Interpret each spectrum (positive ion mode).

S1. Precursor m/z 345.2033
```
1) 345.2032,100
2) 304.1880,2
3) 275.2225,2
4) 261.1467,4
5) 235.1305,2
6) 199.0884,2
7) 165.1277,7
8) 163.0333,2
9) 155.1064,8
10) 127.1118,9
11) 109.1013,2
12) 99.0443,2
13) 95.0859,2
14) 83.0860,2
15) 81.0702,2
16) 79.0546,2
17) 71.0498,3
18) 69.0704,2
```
Best ion formula, uncertain: C19H30NaO4+. (p = 0.76). Eluted at 549 s.
Ranked candidates for C19H30O4 [M+Na]+: decylubiquinone, CCCCCCCCCCC1=C(C)C(=O)C(OC)=C(OC)C1=O (0.19) | Rapanone, CCCCCCCCCCCCCC1=C(O)C(=O)C=C(O)C1=O (0.03) | other (0.78)
Annotated peaks: 69.0704 C5H9+ | 71.0498 C4H7O+ | 79.0546 C6H7+ | 81.0702 C6H9+ | 83.0860 C6H11+ | 95.0859 C7H11+ | 99.0443 C5H7O2+ | 109.1013 C8H13+ | 127.1118 C8H15O+ | 155.1064 C9H15O2+ | 165.1277 C11H17O+ | 235.1305 C12H20NaO3+ | 261.1467 C14H22NaO3+ | 345.2032 precursor

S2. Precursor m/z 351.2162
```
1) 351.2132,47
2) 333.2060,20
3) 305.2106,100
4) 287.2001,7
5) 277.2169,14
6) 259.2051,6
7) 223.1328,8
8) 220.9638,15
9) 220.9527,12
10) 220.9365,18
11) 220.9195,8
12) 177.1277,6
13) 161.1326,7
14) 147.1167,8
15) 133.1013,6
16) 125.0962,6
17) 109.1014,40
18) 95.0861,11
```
C20H31O5+; most likely C20H30O5 as [M+H]+. No structure assigned. Eluted at 480 s.

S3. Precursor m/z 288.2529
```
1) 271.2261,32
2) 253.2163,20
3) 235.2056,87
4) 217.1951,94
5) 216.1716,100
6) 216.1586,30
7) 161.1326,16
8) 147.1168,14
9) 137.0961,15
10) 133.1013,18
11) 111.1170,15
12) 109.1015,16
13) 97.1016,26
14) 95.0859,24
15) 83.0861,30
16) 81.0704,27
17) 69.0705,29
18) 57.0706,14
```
C16H34NO3+; most likely C16H30O3 as [M+NH4]+. No structure assigned. (p = 0.72). Eluted at 574 s.
Annotated peaks: 57.0706 C4H9+ | 69.0705 C5H9+ | 81.0704 C6H9+ | 83.0861 C6H11+ | 95.0859 C7H11+ | 97.1016 C7H13+ | 109.1015 C8H13+ | 111.1170 C8H15+ | 133.1013 C10H13+ | 137.0961 C9H13O+ | 147.1168 C11H15+ | 217.1951 C16H25+ | 235.2056 C16H27O+ | 253.2163 C16H29O2+

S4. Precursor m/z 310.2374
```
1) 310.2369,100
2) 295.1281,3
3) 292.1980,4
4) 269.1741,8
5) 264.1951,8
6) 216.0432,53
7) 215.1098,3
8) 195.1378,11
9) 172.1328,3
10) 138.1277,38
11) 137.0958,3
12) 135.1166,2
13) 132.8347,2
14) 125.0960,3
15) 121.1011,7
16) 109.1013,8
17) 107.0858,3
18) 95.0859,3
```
Best ion formula, uncertain: C18H32NO3+. Eluted at 554 s.

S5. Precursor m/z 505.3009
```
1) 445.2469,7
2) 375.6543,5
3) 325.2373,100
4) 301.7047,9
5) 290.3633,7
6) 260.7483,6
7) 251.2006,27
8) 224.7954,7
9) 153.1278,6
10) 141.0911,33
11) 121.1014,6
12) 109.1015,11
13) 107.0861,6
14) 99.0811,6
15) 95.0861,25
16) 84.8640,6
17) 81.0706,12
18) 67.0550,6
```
Best ion formula, uncertain: C25H45O10+. This ion alone may not settle the call. (p = 0.85). Eluted at 496 s.
Annotated peaks: 67.0550 C5H7+ | 81.0706 C6H9+ | 95.0861 C7H11+ | 99.0811 C6H11O+ | 107.0861 C8H11+ | 109.1015 C8H13+ | 121.1014 C9H13+ | 141.0911 C8H13O2+ | 153.1278 C10H17O+ | 251.2006 C16H27O2+ | 325.2373 C19H33O4+

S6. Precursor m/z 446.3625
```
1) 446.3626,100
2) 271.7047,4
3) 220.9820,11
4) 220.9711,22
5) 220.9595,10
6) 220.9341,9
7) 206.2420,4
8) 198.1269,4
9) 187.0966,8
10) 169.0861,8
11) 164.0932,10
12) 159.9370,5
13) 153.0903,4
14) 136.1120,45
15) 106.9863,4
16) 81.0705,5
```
Ion formula C28H48NO3+; adduct and structure open. Eluted at 522 s.

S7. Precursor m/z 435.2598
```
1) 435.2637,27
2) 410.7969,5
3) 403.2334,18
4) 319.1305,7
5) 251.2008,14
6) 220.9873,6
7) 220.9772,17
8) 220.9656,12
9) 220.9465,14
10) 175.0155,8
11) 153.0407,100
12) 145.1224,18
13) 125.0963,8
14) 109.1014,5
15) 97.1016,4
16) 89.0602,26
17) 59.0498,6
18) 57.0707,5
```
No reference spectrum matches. Formula candidates: C22H35N4O5+ (score 0.10, explains 56%). Eluted at 516 s.

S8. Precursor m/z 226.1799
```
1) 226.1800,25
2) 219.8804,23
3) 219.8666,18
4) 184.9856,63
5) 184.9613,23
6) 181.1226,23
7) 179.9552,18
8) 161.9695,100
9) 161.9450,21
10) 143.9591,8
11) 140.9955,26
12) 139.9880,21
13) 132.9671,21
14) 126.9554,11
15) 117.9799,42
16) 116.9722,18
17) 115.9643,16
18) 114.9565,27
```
Best ion formula, uncertain: C13H24NO2+. Much of the strong signal is not assigned to this ion. Eluted at 451 s.

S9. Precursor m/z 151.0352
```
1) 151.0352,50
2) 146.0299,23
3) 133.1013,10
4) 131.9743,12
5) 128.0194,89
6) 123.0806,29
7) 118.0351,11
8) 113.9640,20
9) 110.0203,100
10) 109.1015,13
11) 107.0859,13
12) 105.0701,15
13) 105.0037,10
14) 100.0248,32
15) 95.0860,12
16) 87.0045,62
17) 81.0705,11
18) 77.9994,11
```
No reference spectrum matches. No confident formula. Eluted at 500 s.

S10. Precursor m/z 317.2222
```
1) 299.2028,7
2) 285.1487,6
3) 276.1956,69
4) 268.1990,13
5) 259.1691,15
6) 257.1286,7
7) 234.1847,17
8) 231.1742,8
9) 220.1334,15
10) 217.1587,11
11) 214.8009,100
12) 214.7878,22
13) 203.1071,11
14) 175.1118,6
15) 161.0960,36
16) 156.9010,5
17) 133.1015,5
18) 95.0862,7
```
Ion formula C19H29N2O2+; adduct and structure open. This ion alone may not settle the call. (p = 0.93). Eluted at 563 s.
Annotated peaks: 95.0862 C7H11+ | 133.1015 C10H13+ | 161.0960 C11H13O+ | 175.1118 C12H15O+ | 203.1071 C13H15O2+ | 217.1587 C15H21O+ | 220.1334 C13H18NO2+ | 231.1742 C16H23O+ | 259.1691 C17H23O2+ | 276.1956 C17H26NO2+

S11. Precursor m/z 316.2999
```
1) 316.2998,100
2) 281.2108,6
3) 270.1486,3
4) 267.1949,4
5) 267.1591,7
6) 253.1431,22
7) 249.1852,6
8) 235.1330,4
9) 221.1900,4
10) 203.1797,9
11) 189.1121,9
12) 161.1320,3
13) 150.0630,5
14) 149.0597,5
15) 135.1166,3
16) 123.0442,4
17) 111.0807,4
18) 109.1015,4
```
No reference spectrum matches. No confident formula. Eluted at 561 s.

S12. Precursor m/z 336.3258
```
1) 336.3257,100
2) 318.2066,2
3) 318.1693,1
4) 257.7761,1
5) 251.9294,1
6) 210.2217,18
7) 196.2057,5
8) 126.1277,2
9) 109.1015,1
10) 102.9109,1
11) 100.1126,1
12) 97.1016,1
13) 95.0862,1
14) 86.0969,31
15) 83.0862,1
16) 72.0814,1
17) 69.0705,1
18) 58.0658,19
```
Best ion formula, uncertain: C22H42NO+. (p = 0.89). Eluted at 510 s.
Annotated peaks: 58.0658 C3H8N+ | 72.0814 C4H10N+ | 86.0969 C5H12N+ | 97.1016 C7H13+ | 100.1126 C6H14N+ | 109.1015 C8H13+ | 126.1277 C8H16N+ | 196.2057 C13H26N+ | 210.2217 C14H28N+ | 336.3257 precursor

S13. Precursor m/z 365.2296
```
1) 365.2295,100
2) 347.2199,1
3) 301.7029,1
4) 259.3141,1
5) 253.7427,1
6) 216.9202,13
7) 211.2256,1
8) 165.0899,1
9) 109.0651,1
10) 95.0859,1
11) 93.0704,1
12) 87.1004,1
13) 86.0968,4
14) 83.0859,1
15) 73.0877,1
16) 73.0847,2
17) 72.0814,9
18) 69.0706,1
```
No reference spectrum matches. No confident formula. Eluted at 538 s.

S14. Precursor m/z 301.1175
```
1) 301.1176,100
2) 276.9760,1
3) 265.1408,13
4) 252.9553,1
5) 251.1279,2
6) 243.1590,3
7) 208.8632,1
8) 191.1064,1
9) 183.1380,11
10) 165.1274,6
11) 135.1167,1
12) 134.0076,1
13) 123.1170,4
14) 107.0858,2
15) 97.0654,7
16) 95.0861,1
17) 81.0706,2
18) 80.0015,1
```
C13H23ClNaO4+; most likely C13H23ClO4 as [M+Na]+. No structure assigned. (p = 0.81). Eluted at 454 s.
Annotated peaks: 81.0706 C6H9+ | 95.0861 C7H11+ | 97.0654 C6H9O+ | 107.0858 C8H11+ | 123.1170 C9H15+ | 135.1167 C10H15+ | 165.1274 C11H17O+ | 183.1380 C11H19O2+ | 243.1590 C13H23O4+ | 265.1408 C13H22NaO4+ | 301.1176 precursor

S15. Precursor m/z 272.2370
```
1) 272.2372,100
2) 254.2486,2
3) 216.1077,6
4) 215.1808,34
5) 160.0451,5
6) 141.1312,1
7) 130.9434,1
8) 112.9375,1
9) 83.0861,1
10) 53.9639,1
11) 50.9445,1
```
Best ion formula, uncertain: C19H30N+. (p = 0.51). Eluted at 516 s.
Annotated peaks: 83.0861 C6H11+ | 215.1808 C16H23+ | 272.2372 precursor

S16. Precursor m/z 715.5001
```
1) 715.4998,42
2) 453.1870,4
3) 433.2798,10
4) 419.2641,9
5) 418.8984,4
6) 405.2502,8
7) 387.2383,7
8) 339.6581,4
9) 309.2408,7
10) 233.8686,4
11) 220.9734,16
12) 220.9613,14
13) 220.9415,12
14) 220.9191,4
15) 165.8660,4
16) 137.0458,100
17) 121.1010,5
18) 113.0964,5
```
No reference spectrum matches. No confident formula. Eluted at 540 s.

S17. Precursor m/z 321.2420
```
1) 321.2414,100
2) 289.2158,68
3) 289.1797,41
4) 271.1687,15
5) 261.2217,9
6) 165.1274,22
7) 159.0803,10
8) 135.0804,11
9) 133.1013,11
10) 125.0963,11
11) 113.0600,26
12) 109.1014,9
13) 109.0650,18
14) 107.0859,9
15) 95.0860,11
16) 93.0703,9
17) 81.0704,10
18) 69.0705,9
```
C20H33O3+; most likely C20H32O3 as [M+H]+. No structure assigned. (p = 0.81). Eluted at 574 s.
Annotated peaks: 69.0705 C5H9+ | 81.0704 C6H9+ | 93.0703 C7H9+ | 95.0860 C7H11+ | 107.0859 C8H11+ | 109.0650 C7H9O+ | 109.1014 C8H13+ | 113.0600 C6H9O2+ | 125.0963 C8H13O+ | 133.1013 C10H13+ | 135.0804 C9H11O+ | 159.0803 C11H11O+ | 165.1274 C11H17O+ | 261.2217 C18H29O+ | 321.2414 precursor

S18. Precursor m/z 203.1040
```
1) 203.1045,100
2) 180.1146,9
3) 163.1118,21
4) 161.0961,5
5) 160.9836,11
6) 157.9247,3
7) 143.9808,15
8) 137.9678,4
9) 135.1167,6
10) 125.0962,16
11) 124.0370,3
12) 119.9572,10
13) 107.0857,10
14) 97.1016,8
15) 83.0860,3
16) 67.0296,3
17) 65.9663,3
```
[M+Na]+ of C11H16O2, probably Dihydroactinidiolide, CC1(C)CCCC2(C)OC(=O)C=C12. Likely class: Benzofurans. This ion alone may not settle the call. (p = 0.78). Eluted at 450 s.
Annotated peaks: 83.0860 C6H11+ | 97.1016 C7H13+ | 107.0857 C8H11+ | 125.0962 C8H13O+ | 135.1167 C10H15+ | 161.0961 C11H13O+ | 163.1118 C11H15O+ | 180.1146 C11H16O2+• | 203.1045 precursor

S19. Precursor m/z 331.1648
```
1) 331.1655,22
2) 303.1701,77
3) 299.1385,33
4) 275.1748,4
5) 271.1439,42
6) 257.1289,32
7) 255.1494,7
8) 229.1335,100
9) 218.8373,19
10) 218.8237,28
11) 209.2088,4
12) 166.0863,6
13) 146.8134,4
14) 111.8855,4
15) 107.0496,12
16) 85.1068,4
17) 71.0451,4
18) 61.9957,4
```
C18H23N2O4+; most likely C18H22N2O4 as [M+H]+. No structure assigned. (p = 0.84). Eluted at 492 s.
Ranked candidates for C18H22N2O4 [M+H]+: CCC1=C(C)C(=O)NC1=Cc1[nH]c(C=O)c(CCC(=O)OC)c1C (0.30) | CCC1=C(C)C(=Cc2[nH]c(C=O)c(CCC(=O)OC)c2C)NC1=O (0.05) | other (0.65)
Annotated peaks: 107.0496 C7H7O+ | 166.0863 C9H12NO2+ | 229.1335 C14H17N2O+ | 255.1494 C16H19N2O+ | 257.1289 C15H17N2O2+ | 271.1439 C16H19N2O2+ | 303.1701 C17H23N2O3+ | 331.1655 precursor

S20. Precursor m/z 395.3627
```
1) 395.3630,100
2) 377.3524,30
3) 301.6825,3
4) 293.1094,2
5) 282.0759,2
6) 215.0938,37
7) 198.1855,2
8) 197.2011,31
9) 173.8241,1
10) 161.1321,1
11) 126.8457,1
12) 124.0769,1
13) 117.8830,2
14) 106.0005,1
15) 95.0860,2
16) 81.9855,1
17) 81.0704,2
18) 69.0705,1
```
Best ion formula, uncertain: C24H47N2O2+. (p = 0.86). Eluted at 568 s.
Annotated peaks: 81.0704 C6H9+ | 95.0860 C7H11+ | 197.2011 C12H25N2+ | 198.1855 C12H24NO+ | 377.3524 C24H45N2O+ | 395.3630 precursor

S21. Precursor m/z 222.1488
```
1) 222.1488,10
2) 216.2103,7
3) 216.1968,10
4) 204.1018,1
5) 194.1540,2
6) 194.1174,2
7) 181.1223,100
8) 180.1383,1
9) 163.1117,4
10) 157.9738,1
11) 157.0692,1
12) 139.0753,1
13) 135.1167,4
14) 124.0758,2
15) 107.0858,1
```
Best ion formula, uncertain: C13H20NO2+. (p = 0.85). Eluted at 495 s.
Annotated peaks: 135.1167 C10H15+ | 163.1117 C11H15O+ | 181.1223 C11H17O2+ | 222.1488 precursor

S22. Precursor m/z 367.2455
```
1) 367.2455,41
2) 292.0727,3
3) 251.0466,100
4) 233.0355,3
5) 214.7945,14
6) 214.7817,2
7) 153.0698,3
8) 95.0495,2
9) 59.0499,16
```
Best ion formula, uncertain: C19H36NaO5+. This ion alone may not settle the call. Much of the strong signal is not assigned to this ion. Eluted at 508 s.

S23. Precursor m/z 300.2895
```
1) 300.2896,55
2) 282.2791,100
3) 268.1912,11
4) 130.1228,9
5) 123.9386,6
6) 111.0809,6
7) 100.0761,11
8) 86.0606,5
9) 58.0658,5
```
Tentatively the lipid SPB 18:1;O2 (C18H37NO2, [M+H]+). (p = 0.57). Eluted at 496 s.
Annotated peaks: 58.0658 C3H8N+ | 86.0606 C4H8NO+ | 100.0761 C5H10NO+ | 111.0809 C7H11O+ | 130.1228 C7H16NO+ | 282.2791 C18H36NO+ | 300.2896 precursor

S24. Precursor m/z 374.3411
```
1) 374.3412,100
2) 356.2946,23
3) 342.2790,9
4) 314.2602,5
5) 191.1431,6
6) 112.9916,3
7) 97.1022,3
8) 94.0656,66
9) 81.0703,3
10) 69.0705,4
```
Best ion formula, uncertain: C25H44NO+. (p = 0.87). Eluted at 540 s.
Ranked candidates for C25H43NO [M+H]+: N-phenylnonadecanamide, CCCCCCCCCCCCCCCCCCC(=O)Nc1ccccc1 (in silico) (0.12) | CCCOC1CCC(C2(C#N)CCC(C3CCC(CCC)CC3)CC2)CC1 (0.11) | CCCCC1CCC(C2CCC(C#N)(C3CCC(OCC)CC3)CC2)CC1 (0.07) | CCCCCC1CCC(C2CCC(C#N)(C3CCC(OC)CC3)CC2)CC1 (0.05) | other (0.65)
Annotated peaks: 69.0705 C5H9+ | 81.0703 C6H9+ | 94.0656 C6H8N+ | 97.1022 C7H13+ | 191.1431 C13H19O+ | 374.3412 precursor

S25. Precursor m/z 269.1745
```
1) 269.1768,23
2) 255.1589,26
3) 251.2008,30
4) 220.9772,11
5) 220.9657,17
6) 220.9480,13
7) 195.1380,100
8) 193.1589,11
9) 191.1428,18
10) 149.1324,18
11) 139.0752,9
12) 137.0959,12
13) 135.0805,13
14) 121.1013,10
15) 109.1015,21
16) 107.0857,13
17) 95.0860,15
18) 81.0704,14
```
C15H25O4+; most likely C15H24O4 as [M+H]+. No structure assigned. (p = 0.86). Eluted at 555 s.
Annotated peaks: 81.0704 C6H9+ | 95.0860 C7H11+ | 107.0857 C8H11+ | 109.1015 C8H13+ | 121.1013 C9H13+ | 135.0805 C9H11O+ | 137.0959 C9H13O+ | 139.0752 C8H11O2+ | 149.1324 C11H17+ | 191.1428 C13H19O+ | 193.1589 C13H21O+ | 195.1380 C12H19O2+ | 255.1589 C14H23O4+ | 269.1768 precursor

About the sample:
Study organism: Synechococcus and Environmental
Acquired on: Q-Exactive HF
Preparation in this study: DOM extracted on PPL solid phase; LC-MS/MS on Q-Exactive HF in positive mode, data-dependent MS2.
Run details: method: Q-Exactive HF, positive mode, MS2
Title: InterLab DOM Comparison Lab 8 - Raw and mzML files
